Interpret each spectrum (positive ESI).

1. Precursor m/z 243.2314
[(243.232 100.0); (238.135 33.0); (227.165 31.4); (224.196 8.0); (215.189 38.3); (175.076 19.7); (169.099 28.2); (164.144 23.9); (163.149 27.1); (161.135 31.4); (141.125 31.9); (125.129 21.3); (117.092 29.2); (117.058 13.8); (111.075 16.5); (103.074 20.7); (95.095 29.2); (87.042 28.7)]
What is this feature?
Ion C15H31O2+, likely [M+H]+ of C15H30O2; structure open. Some main peaks are unassigned, so the spectrum may be mixed. Eluted at 455 s.

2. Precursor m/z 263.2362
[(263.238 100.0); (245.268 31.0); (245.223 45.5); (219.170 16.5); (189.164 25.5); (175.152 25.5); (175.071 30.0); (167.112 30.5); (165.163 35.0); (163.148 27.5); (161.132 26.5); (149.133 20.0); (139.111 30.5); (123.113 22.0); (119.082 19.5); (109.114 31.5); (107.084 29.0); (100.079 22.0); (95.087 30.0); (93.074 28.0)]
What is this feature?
Ion formula C18H31O+; adduct and structure open. Eluted at 455 s.

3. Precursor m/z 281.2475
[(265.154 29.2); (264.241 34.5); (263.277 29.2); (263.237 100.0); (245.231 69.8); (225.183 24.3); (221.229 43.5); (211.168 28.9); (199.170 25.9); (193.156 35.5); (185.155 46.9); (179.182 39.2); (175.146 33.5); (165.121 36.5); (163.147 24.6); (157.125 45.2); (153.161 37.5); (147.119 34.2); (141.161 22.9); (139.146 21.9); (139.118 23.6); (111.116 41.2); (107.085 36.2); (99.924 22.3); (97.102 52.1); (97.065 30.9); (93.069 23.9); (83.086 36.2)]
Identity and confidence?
Neutral losses: H2O to 263.237. Ion formula C18H33O2+; adduct and structure open. Some main peaks are unassigned, so the spectrum may be mixed. Eluted at 456 s.

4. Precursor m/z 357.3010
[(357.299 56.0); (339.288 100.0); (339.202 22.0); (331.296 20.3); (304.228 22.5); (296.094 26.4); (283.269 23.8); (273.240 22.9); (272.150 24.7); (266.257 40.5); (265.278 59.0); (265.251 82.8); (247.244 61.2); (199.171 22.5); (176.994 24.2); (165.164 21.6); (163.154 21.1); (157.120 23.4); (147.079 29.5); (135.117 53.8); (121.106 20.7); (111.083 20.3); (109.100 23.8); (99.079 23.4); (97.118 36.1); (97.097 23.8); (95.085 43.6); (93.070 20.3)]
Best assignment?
Ion C21H41O4+, likely [M+H]+ of C21H40O4; structure open. Some main peaks are unassigned, so the spectrum may be mixed. Eluted at 456 s.

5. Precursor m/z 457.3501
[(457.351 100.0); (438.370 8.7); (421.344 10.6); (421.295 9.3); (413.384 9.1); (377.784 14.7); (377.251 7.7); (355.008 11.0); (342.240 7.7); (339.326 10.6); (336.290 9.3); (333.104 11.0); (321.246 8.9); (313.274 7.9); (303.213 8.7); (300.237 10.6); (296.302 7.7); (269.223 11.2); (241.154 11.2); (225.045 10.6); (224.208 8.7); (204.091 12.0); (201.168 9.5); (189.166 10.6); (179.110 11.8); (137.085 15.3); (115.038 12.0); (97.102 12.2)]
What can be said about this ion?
Best ion formula, uncertain: C24H50NaO6+. Another ion of the same compound would help confirm this. Eluted at 459 s.

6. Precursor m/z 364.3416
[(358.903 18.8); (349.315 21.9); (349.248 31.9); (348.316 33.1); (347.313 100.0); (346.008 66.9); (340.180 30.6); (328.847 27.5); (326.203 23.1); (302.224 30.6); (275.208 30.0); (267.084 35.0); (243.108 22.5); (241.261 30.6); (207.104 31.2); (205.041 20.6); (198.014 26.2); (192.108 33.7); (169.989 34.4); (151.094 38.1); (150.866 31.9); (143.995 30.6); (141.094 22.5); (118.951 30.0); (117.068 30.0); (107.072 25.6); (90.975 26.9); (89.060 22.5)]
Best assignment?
Neutral losses: NH3 to 347.313. Best ion formula, uncertain: C20H46NO4+. A better scan would help confirm this. Some main peaks are unassigned, so the spectrum may be mixed. Eluted at 461 s.

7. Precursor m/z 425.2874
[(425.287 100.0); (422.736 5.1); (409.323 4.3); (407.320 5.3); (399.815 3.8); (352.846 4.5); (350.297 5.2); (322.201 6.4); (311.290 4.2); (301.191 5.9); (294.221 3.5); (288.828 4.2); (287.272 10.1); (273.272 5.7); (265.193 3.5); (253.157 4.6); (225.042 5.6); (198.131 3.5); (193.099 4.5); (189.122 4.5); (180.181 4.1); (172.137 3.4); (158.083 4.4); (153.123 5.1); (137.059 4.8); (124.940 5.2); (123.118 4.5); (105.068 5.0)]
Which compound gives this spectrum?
Ion formula C22H42NaO6+; adduct and structure open. Another ion of the same compound would help confirm this. Eluted at 462 s.

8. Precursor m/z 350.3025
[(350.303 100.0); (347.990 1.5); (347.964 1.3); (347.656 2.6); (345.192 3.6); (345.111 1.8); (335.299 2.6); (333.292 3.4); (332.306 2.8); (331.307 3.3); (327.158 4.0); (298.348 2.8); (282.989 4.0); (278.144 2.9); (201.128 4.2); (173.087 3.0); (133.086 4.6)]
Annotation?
Ion formula C20H41NNaO2+; adduct and structure open. Another ion of the same compound would help confirm this. Eluted at 462 s.

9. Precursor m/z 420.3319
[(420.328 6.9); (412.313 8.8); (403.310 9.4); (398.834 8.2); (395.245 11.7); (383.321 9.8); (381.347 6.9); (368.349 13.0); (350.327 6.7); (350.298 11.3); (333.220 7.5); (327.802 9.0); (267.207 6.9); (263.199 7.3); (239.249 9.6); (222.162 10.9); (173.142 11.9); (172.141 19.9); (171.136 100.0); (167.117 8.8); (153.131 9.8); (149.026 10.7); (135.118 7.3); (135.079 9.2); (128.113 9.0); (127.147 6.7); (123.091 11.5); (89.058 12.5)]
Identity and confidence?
Best ion formula, uncertain: C22H46NO6+. Eluted at 462 s.

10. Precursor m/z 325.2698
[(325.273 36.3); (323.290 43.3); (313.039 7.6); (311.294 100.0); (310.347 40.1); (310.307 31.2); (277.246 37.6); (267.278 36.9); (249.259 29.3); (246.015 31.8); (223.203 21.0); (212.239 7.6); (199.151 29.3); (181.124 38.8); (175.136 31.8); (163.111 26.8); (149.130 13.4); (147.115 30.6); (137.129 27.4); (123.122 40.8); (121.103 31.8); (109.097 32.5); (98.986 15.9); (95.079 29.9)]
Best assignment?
Ion formula C18H38NaO3+; adduct and structure open. Another ion of the same compound would help confirm this. Some main peaks are unassigned, so the spectrum may be mixed. Eluted at 462 s.

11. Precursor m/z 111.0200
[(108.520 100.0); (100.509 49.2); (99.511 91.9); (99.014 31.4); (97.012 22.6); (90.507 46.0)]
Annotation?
Best ion formula, uncertain: C2H8O3P+. A better scan would help confirm this. Some main peaks are unassigned, so the spectrum may be mixed. Eluted at 462 s.

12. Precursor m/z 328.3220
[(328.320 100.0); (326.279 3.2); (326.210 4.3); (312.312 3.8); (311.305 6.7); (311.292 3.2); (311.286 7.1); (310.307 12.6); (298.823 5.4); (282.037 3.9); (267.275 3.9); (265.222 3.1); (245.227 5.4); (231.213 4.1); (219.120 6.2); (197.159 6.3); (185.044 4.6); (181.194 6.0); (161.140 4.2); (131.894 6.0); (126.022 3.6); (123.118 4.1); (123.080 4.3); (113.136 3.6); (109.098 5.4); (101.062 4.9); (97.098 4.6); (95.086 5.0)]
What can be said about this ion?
Best ion formula, uncertain: C20H42NO2+. Eluted at 463 s.

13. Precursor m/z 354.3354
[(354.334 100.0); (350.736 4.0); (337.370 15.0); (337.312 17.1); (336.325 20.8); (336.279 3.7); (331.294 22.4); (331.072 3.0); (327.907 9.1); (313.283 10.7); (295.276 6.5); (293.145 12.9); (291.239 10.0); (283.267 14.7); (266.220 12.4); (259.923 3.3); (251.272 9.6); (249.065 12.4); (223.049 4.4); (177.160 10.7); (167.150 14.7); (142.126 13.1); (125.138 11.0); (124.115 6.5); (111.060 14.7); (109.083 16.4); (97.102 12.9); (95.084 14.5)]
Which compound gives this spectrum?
Neutral losses: H2O to 336.325. Best ion formula, uncertain: C22H44NO2+. Some main peaks are unassigned, so the spectrum may be mixed. Eluted at 467 s.

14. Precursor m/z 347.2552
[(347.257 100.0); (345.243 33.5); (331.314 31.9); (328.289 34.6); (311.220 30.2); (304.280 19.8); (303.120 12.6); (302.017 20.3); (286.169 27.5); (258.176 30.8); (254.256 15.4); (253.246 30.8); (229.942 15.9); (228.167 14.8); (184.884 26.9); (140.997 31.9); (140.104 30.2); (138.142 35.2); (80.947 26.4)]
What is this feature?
Ion formula C20H36NaO3+; adduct and structure open. Another ion of the same compound would help confirm this. Some main peaks are unassigned, so the spectrum may be mixed. Eluted at 467 s.

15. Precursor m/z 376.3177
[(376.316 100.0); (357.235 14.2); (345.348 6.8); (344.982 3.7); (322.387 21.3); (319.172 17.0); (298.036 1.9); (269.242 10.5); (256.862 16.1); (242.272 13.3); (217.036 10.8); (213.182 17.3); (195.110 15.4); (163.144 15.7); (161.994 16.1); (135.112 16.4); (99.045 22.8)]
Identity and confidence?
Best ion formula, uncertain: C22H43NNaO2+. Another ion of the same compound would help confirm this. Eluted at 469 s.

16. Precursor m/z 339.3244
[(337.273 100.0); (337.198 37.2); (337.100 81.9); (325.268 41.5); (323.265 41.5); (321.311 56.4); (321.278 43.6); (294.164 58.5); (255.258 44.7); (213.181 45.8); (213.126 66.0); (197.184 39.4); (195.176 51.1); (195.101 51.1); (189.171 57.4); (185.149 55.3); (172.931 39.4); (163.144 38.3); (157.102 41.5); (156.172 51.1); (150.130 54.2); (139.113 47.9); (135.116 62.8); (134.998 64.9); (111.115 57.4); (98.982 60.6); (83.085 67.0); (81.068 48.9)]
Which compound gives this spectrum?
Best ion formula, uncertain: C22H43O2+. Some main peaks are unassigned, so the spectrum may be mixed. Eluted at 470 s.

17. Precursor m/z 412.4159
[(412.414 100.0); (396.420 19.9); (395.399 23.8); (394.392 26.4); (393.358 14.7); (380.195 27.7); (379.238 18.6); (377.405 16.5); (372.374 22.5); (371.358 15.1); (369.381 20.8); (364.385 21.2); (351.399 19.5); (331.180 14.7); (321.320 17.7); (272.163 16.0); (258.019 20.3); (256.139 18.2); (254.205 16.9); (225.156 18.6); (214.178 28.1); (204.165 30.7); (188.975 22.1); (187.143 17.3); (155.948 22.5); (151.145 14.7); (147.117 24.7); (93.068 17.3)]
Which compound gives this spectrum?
Best ion formula, uncertain: C26H54NO2+. A better scan would help confirm this. Some main peaks are unassigned, so the spectrum may be mixed. Eluted at 472 s.

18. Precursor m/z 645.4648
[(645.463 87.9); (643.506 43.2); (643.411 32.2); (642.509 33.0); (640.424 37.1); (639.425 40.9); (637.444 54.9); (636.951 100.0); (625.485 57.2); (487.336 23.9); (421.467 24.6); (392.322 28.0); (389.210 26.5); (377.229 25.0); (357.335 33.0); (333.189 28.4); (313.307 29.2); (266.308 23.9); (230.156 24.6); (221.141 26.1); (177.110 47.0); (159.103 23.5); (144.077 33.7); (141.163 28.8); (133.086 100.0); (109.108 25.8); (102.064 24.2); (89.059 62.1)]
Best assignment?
By mass alone: 141.163 C10H21+, 89.059 C4H9O2+. Formula: undetermined. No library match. Eluted at 473 s.

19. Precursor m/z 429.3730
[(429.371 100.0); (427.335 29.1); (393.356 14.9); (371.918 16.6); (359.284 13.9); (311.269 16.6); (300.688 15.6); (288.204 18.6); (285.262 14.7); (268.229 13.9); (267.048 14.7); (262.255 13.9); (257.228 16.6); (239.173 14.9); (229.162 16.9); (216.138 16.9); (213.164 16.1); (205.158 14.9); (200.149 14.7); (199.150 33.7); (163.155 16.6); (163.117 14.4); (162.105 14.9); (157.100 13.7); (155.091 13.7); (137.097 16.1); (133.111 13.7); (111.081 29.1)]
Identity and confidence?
Best ion formula, uncertain: C29H49O2+. Some main peaks are unassigned, so the spectrum may be mixed. Eluted at 473 s.

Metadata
Source given for the study: Homo sapiens
Acquired on: maXis
Preparation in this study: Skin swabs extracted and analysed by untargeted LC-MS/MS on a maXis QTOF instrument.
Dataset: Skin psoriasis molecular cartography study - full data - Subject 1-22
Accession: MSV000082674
